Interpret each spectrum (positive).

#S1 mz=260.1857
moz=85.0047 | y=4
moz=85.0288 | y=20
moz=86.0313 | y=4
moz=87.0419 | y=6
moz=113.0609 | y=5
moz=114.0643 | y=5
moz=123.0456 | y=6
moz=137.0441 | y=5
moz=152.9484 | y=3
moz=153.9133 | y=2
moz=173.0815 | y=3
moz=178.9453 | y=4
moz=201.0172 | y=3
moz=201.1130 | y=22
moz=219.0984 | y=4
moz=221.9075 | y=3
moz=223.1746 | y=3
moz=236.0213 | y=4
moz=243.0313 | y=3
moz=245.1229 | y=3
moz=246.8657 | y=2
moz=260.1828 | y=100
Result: Best ion formula, uncertain: C13H26NO4+. Retention 2.2 min.

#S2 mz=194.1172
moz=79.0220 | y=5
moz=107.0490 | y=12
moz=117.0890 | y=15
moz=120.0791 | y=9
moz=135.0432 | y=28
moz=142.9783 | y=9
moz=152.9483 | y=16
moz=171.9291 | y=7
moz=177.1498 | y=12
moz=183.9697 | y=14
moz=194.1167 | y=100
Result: Best ion formula, uncertain: C11H16NO2+. Retention 2.6 min.

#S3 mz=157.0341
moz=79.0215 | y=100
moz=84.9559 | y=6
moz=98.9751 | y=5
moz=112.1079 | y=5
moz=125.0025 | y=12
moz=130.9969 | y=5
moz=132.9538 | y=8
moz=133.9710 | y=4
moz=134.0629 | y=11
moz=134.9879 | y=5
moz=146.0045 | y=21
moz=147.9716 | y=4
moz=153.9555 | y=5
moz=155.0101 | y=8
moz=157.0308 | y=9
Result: The ion is C4H13O2S2+. A better scan would help confirm this. Retention 2.1 min.
Peaks: 79.0215 = C2H7OS+ (loss of C2H6OS)

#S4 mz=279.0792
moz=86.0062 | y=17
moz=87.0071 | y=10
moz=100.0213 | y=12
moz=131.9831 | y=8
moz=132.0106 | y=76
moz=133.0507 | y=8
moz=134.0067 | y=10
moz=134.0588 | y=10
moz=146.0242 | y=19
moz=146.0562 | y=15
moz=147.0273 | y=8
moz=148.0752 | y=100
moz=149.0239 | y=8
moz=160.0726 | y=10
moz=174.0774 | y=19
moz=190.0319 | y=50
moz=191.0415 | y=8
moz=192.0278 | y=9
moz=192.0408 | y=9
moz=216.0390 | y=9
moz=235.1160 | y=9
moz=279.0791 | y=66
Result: [M+H]+ of C13H14N2O3S; best candidate, uncertain: O=C(O)C1CSC(Cc2c[nH]c3ccc(O)cc23)N1. Likely class: Carboxylic acids and derivatives. Retention 1.9 min.
Peaks: 279.0791 = C13H15N2O3S+ precursor | 190.0319 = C10H8NOS+ (loss of C3H7NO2) | 174.0774 = C10H10N2O+• | 148.0752 = C9H10NO+ | 134.0588 = C8H8NO+ | 132.0106 = C4H6NO2S+ | 100.0213 = C4H6NS+ | 87.0071 = C3H3O3+ | 86.0062 = C3H4NS+
Ranked candidates for C13H14N2O3S [M+H]+: O=C(O)C1CSC(Cc2c[nH]c3ccc(O)cc23)N1 (0.62) | none of these (0.38)

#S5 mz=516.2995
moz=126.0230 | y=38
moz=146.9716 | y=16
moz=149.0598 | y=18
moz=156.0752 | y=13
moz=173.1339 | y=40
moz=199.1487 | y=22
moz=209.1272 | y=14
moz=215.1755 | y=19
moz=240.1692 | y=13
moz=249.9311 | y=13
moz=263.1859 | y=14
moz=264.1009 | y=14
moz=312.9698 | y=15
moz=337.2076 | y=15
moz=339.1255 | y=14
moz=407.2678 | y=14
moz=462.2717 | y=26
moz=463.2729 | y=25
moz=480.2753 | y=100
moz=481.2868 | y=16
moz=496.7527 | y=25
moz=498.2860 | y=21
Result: The ion is C26H46NO7S+. Retention 2.5 min.

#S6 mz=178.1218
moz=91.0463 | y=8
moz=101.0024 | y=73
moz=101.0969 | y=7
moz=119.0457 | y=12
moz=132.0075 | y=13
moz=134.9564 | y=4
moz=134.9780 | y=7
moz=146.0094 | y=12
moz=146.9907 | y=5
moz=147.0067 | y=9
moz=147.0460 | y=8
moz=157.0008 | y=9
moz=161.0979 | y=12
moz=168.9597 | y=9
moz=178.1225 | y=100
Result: Best ion formula, uncertain: C11H16NO+. A better scan would help confirm this. Retention 2.6 min.

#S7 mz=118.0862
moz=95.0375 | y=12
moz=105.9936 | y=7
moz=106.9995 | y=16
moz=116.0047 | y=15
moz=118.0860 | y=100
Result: The ion is C5H12NO2+. Retention 2.4 min.

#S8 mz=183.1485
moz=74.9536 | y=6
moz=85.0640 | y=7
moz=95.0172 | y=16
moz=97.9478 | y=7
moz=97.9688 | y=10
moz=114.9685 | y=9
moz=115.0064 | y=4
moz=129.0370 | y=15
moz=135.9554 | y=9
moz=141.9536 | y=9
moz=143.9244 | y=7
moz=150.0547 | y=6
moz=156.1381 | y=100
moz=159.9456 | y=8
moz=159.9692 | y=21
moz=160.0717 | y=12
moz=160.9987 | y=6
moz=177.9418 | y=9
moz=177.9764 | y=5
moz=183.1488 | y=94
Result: C10H19N2O+; most likely C10H18N2O as [M+H]+. No structure assigned. A better scan would help confirm this. Retention 2.5 min.
Peaks: 183.1488 = C10H19N2O+ precursor | 156.1381 = C9H18NO+ (loss of HCN) | 85.0640 = C5H9O+ (loss of C5H10N2)

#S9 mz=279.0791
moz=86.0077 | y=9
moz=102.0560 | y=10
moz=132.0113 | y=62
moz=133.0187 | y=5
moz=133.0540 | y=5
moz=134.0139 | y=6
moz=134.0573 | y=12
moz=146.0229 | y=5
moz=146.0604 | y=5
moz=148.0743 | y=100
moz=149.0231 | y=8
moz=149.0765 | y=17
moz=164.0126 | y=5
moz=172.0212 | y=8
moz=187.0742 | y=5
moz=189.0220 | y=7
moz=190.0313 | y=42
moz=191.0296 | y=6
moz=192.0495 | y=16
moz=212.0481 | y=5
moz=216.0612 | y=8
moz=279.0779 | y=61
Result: [M+H]+ of C13H14N2O3S; best candidate, uncertain: O=C(O)C1CSC(Cc2c[nH]c3ccc(O)cc23)N1. Likely class: Carboxylic acids and derivatives. Retention 1.9 min.
Peaks: 279.0779 = C13H15N2O3S+ precursor | 190.0313 = C10H8NOS+ (loss of C3H7NO2) | 187.0742 = C12H11O2+ (loss of CH4N2OS) | 172.0212 = C10H6NS+ | 149.0231 = C8H5O3+ | 148.0743 = C9H10NO+ | 146.0604 = C9H8NO+ | 132.0113 = C4H6NO2S+
Ranked candidates for C13H14N2O3S [M+H]+: O=C(O)C1CSC(Cc2c[nH]c3ccc(O)cc23)N1 (0.64) | none of these (0.36)

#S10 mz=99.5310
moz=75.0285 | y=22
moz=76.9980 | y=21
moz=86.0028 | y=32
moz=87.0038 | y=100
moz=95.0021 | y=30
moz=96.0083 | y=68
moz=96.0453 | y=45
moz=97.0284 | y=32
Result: No confident match or formula. Retention 2.5 min.

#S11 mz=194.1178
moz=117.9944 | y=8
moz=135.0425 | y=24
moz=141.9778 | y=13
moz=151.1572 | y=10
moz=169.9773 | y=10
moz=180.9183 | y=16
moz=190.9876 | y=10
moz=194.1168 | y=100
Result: Best ion formula, uncertain: C11H16NO2+. A better scan would help confirm this. Retention 2.5 min.

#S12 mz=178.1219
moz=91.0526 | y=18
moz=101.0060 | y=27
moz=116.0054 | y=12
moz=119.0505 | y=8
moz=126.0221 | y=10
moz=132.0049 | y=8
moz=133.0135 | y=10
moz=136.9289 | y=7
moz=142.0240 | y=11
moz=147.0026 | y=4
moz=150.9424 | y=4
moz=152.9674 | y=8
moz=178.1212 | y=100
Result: Best ion formula, uncertain: C11H16NO+. A better scan would help confirm this. Retention 2.4 min.

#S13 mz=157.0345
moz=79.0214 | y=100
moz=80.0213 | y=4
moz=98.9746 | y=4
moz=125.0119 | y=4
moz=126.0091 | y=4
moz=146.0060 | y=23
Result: Best ion formula, uncertain: C4H13O2S2+. Retention 2.1 min.
Peaks: 79.0214 = C2H7OS+ (loss of C2H6OS)

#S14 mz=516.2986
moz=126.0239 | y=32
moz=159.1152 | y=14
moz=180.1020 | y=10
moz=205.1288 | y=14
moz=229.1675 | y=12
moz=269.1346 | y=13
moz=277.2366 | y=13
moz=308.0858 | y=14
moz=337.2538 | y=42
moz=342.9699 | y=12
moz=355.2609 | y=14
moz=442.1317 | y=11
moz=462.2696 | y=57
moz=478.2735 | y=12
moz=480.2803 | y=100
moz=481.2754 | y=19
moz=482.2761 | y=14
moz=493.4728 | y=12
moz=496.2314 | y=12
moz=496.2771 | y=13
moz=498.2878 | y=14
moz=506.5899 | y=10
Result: C26H46NO7S+; most likely C26H45NO7S as [M+H]+. No structure assigned. Retention 2.5 min.

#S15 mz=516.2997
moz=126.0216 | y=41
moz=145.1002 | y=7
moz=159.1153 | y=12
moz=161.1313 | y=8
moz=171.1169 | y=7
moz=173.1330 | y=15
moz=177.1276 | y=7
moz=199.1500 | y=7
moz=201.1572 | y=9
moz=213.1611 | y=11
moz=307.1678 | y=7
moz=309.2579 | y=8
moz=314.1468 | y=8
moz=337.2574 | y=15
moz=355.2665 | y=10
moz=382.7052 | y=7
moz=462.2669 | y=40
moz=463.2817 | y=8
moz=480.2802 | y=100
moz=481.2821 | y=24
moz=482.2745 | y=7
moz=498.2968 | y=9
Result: The ion is C26H46NO7S+. Retention 2.5 min.

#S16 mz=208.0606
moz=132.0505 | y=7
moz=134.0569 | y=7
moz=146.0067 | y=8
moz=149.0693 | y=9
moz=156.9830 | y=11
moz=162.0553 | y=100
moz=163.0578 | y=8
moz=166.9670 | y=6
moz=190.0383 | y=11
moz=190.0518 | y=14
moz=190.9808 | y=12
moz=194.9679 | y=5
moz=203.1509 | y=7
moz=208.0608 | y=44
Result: C10H10NO4+; most likely C10H9NO4 as [M+H]+. No structure assigned. A better scan would help confirm this. Retention 2.0 min.
Peaks: 208.0608 = C10H10NO4+ precursor | 162.0553 = C9H8NO2+ (loss of CH2O2)

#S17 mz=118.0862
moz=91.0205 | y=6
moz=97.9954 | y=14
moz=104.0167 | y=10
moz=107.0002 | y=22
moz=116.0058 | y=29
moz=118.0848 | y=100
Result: The ion is C5H12NO2+. Retention 2.5 min.

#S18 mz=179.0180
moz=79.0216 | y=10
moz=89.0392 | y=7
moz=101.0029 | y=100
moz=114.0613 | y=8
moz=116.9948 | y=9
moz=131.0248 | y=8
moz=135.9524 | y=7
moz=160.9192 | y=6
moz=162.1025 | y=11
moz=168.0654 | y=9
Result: Low-mass fragments fit 89.0392 C7H5+. Retention 2.2 min.

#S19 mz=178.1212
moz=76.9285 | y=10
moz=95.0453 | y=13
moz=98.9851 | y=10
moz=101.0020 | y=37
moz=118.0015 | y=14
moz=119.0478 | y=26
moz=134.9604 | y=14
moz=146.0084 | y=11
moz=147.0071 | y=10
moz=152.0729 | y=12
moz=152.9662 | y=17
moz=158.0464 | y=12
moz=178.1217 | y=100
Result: Best ion formula, uncertain: C11H16NO+. A better scan would help confirm this. Some main peaks are unassigned, so the spectrum may be mixed. Retention 2.5 min.

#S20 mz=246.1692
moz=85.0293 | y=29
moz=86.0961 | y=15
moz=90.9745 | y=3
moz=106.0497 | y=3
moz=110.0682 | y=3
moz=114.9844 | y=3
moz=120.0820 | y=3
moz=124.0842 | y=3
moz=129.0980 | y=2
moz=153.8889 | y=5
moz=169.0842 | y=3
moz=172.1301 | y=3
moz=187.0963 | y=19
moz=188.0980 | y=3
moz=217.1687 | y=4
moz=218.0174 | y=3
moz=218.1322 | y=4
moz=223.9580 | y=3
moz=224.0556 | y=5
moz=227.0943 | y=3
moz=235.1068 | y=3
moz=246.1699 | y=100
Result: The ion is C12H24NO4+. Retention 2.0 min.

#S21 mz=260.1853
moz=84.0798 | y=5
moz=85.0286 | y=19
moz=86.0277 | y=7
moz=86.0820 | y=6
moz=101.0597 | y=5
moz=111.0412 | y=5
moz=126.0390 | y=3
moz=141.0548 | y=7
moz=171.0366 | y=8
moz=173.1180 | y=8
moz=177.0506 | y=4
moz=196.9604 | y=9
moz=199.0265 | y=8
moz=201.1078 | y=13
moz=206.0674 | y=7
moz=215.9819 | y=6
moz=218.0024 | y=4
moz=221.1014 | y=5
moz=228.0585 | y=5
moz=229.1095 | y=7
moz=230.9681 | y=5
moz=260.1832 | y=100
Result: Best ion formula, uncertain: C13H26NO4+. Retention 2.2 min.

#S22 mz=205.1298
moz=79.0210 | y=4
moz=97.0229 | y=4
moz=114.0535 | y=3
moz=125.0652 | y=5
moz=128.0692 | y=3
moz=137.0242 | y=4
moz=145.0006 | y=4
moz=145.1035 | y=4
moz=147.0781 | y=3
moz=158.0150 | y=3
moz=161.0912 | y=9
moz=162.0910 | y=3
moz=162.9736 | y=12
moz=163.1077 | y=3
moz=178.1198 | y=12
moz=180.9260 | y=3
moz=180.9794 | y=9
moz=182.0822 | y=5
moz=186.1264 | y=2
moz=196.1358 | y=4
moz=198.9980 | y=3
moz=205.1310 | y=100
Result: Best ion formula, uncertain: C10H18N2NaO+. A better scan would help confirm this. Retention 2.6 min.

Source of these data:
Organism or sample type: Mus musculus
Instrument: Bruker impact HD (Q-TOF)
Study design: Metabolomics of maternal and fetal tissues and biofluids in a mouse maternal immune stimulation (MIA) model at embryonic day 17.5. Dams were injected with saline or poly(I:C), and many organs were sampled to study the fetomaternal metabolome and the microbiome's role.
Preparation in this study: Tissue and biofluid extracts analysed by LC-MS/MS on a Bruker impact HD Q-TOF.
This injection: time: embryonic day 17.5
Data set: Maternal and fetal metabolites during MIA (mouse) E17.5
